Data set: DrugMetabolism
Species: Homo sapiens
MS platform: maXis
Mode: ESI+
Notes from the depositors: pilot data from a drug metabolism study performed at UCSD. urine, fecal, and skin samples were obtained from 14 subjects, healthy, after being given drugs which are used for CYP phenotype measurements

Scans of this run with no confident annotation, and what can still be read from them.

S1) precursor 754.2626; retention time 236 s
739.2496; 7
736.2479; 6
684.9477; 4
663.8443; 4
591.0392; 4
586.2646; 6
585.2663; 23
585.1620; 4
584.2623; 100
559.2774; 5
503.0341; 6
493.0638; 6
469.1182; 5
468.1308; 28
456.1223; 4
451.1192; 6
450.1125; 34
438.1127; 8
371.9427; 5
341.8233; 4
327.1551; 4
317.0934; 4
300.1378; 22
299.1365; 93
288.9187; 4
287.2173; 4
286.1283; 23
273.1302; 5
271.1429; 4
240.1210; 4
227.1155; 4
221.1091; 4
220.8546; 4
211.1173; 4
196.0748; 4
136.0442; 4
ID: Best ion formula, uncertain: C36H41N7NaO8S+.
Candidates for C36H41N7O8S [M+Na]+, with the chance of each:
CCOC(=O)c1cnc(SC)nc1NC=C(NC(=O)c1ccccc1)C(=O)NC(C)C(=O)N1CCCC1C(=O)NC(Cc1ccccc1)C(=O)OC 0.15
none of these 0.85
Peak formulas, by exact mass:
736.2479: C36H39N7NaO7S+

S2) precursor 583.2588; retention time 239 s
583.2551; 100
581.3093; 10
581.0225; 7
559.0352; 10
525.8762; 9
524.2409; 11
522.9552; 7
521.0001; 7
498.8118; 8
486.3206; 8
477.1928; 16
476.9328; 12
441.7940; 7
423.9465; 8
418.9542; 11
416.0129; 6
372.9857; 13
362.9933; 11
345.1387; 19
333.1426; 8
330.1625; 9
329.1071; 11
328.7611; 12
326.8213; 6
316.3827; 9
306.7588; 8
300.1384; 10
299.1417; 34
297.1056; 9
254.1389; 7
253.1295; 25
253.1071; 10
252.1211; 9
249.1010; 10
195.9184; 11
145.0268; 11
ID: Best ion formula, uncertain: C33H35N4O6+. This scan alone may not settle the call.

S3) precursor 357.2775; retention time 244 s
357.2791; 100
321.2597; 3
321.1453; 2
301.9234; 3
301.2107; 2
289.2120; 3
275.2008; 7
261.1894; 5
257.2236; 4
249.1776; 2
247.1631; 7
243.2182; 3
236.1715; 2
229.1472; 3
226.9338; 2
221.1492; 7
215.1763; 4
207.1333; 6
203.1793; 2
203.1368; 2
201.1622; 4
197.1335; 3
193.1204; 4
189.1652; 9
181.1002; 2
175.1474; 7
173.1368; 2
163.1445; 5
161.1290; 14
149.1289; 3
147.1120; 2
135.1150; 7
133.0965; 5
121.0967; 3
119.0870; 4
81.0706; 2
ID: Composition C24H37O2+; not identified further.

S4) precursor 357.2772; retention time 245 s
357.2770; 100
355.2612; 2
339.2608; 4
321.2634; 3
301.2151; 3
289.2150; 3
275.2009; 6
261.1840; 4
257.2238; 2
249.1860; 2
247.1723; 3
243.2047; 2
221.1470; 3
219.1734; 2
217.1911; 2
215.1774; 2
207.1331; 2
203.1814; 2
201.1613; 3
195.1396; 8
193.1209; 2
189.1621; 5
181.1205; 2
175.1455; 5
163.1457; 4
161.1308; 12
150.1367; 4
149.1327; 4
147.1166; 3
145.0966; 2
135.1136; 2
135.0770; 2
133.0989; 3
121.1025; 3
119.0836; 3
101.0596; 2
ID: Best ion formula, uncertain: C24H37O2+.
Peak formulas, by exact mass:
101.0596: C5H9O2+
119.0836: C9H11+
133.0989: C10H13+
147.1166: C11H15+
149.1327: C11H17+
161.1308: C12H17+
163.1457: C12H19+
175.1455: C13H19+
181.1205: C11H17O2+
189.1621: C14H21+
193.1209: C12H17O2+
201.1613: C15H21+
215.1774: C16H23+
219.1734: C15H23O+
249.1860: C16H25O2+
257.2238: C19H29+
261.1840: C17H25O2+
275.2009: C18H27O2+
289.2150: C19H29O2+
301.2151: C20H29O2+
357.2770: precursor

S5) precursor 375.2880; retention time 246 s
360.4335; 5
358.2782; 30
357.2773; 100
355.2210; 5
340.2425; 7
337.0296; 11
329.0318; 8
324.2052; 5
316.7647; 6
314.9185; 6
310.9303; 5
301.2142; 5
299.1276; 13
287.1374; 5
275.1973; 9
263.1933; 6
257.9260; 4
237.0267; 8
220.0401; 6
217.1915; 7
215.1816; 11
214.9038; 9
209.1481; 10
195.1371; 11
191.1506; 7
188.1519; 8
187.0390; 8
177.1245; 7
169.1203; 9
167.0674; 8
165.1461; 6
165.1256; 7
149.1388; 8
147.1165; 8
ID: Likely formula C24H38O3 ([M+H]+, ion C24H39O3+).
Peak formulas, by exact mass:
147.1165: C11H15+
165.1256: C11H17O+
169.1203: C10H17O2+
195.1371: C12H19O2+
275.1973: C18H27O2+
301.2142: C20H29O2+
357.2773: C24H37O2+

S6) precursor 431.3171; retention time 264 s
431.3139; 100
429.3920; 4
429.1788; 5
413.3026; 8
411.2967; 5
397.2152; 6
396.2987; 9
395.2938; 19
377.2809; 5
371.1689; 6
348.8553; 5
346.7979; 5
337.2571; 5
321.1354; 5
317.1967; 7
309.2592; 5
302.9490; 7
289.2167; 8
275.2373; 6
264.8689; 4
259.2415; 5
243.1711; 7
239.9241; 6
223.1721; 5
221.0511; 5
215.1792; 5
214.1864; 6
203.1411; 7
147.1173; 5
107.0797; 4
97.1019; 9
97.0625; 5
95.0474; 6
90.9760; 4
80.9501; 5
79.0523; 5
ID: Best ion formula, uncertain: C27H43O4+.

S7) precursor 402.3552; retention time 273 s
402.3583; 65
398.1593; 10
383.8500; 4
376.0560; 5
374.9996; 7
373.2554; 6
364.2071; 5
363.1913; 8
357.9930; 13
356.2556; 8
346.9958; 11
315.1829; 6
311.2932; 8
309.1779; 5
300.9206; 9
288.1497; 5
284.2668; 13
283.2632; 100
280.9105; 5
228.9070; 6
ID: Tentatively 2-hexadecanoyloxyethyl-bis(2-hydroxyethyl)-methylazanium, CCCCCCCCCCCCCCCC(=O)OCC[N+](C)(CCO)CCO or a related isomer (C23H48NO4, [M]+). This scan alone may not settle the call.
Candidates, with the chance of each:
2-hexadecanoyloxyethyl-bis(2-hydroxyethyl)-methylazanium, CCCCCCCCCCCCCCCC(=O)OCC[N+](C)(CCO)CCO as [M]+ 0.64
2-[2-[2-(methylamino)ethoxy]ethoxy]ethyl hexadecanoate, CCCCCCCCCCCCCCCC(=O)OCCOCCOCCNC as [M+H]+ 0.03
none of these 0.33
Peak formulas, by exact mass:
283.2632: C18H35O2+
311.2932: C20H39O2+
402.3583: precursor

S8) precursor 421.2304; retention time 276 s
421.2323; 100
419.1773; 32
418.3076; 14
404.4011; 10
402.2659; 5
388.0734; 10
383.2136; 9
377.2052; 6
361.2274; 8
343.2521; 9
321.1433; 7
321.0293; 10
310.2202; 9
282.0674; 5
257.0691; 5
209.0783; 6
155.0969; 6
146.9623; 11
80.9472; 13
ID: Composition C18H39NaO7P+; not identified further. This scan alone may not settle the call.

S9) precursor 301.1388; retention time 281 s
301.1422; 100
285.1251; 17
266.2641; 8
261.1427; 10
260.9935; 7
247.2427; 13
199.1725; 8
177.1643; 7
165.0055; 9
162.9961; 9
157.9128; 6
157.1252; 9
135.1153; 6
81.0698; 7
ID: Best ion formula, uncertain: C16H22NaO4+. This scan alone may not settle the call.

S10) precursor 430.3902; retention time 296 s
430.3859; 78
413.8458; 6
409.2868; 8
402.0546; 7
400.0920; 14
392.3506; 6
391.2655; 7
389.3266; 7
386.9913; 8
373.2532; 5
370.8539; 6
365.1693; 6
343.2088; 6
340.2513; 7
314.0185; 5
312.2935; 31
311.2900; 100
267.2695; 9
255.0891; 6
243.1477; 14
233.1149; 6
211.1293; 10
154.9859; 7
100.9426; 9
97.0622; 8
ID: Best ion formula, uncertain: C25H52NO4+. This scan alone may not settle the call.
Peak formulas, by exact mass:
267.2695: C18H35O+
311.2900: C20H39O2+
430.3859: precursor

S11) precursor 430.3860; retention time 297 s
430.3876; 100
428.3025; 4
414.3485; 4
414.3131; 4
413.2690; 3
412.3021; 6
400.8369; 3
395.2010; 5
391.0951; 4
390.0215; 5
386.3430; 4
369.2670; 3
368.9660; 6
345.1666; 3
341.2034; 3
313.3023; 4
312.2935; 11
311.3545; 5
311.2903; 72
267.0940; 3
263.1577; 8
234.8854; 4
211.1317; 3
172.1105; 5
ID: Best ion formula, uncertain: C25H52NO4+. This scan alone may not settle the call.
Peak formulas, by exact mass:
211.1317: C12H19O3+
311.2903: C20H39O2+
430.3876: precursor

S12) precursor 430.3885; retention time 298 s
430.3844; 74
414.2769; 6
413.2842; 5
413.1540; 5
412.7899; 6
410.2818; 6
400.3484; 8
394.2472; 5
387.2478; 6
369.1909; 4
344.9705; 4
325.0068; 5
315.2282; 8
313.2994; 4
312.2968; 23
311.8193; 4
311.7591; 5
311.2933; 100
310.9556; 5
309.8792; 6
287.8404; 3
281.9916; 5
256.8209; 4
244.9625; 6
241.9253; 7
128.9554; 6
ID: Best ion formula, uncertain: C25H52NO4+.
Peak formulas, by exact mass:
311.2933: C20H39O2+
430.3844: precursor

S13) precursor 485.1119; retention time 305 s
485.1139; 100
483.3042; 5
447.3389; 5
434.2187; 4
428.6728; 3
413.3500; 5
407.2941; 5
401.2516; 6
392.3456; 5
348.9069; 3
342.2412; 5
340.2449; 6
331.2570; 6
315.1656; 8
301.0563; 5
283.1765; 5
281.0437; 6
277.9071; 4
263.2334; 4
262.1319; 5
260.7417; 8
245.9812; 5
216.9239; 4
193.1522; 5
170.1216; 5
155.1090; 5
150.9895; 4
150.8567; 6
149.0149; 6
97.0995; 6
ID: Best ion formula, uncertain: C23H21F3N2NaO3S+. This ion alone may not settle the call.

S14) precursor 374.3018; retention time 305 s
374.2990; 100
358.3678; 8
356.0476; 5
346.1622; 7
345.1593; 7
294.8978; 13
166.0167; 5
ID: Composition C22H41NNaO2+; not identified further. This ion alone may not settle the call.

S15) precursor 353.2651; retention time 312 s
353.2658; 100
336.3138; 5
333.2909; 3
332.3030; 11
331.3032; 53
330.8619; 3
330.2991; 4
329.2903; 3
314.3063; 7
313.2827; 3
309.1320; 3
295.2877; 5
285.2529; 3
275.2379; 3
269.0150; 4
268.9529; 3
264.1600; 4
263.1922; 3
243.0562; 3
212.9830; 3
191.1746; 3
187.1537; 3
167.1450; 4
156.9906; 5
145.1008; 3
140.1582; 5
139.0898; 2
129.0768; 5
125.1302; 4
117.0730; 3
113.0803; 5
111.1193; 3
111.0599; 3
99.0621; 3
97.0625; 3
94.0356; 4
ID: Best ion formula, uncertain: C19H38NaO4+. This ion alone may not settle the call.

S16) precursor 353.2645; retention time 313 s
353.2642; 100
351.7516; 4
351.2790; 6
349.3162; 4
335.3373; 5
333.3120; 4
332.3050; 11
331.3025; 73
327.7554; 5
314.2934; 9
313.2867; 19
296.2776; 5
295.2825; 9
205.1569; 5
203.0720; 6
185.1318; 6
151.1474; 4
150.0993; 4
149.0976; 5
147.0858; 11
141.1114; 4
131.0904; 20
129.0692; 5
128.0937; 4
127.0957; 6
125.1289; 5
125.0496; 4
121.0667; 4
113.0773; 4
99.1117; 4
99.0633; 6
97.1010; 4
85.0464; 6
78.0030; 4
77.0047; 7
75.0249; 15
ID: Best ion formula, uncertain: C19H38NaO4+. This ion alone may not settle the call. Much of the strong signal is not assigned to this ion.
